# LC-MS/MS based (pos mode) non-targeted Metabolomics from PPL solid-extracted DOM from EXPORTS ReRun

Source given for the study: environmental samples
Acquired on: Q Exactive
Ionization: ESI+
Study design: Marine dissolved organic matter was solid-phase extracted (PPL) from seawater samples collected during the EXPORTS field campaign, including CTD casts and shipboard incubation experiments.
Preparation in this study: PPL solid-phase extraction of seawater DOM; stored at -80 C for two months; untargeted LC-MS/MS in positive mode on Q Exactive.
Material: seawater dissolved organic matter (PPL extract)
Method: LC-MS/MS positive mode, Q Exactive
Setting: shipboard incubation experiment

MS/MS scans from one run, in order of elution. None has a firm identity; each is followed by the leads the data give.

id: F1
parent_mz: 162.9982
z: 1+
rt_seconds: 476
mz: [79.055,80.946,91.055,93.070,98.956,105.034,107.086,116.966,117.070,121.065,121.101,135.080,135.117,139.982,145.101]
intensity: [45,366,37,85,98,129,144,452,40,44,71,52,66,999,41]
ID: Likely inorganic or metal-containing ion. A better scan would help confirm this.

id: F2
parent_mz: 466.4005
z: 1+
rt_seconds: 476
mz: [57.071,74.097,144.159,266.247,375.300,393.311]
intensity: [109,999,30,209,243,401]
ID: Formula candidates: C27H52N3O3+ (score 0.30, explains 44%). Low-mass fragments fit 74.097 C4H12N+.

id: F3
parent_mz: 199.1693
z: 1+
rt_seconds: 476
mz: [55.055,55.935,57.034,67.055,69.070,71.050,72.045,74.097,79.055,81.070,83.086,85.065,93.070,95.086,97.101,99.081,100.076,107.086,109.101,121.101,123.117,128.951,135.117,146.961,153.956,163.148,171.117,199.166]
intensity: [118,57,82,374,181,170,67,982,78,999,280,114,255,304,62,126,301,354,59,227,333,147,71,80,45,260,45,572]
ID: Neutral losses: 2 H2O to 163.148. Low-mass fragments fit 123.117 C9H15+, 109.101 C8H13+, 99.081 C6H11O+, 97.101 C7H13+, 95.086 C7H11+, 85.065 C5H9O+, 83.086 C6H11+, 81.070 C6H9+, 71.050 C4H7O+, 69.070 C5H9+.

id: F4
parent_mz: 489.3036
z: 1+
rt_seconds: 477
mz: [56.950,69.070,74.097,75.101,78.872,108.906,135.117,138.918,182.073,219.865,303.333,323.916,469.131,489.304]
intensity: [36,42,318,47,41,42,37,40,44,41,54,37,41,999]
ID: Low-mass fragments fit 135.117 C10H15+, 74.097 C4H12N+, 69.070 C5H9+.

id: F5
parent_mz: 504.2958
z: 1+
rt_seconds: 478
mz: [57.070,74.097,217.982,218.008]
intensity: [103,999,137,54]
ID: Best ion formula, uncertain: C28H42NO7+. Another ion of the same compound would help confirm this.
Peaks: 57.070 C4H9+; 74.097 C4H12N+

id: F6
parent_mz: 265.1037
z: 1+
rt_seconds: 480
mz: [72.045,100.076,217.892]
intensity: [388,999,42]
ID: Formula candidates: C10H21N2O2S2+ (score 0.20, explains 73%). Low-mass fragments fit 100.076 C5H10NO+, 72.045 C3H6NO+.

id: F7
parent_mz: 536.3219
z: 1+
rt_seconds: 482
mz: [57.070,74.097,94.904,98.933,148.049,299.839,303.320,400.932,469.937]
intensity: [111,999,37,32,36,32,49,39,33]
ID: Formula candidates: C29H46NO8+ (score 0.52, explains 50%). Low-mass fragments fit 74.097 C4H12N+, 57.070 C4H9+.

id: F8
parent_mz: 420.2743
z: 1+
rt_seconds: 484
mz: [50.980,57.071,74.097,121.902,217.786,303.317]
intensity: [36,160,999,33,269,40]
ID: Best ion formula, uncertain: C24H38NO5+. Another ion of the same compound would help confirm this.
Peaks: 57.071 C4H9+; 74.097 C4H12N+
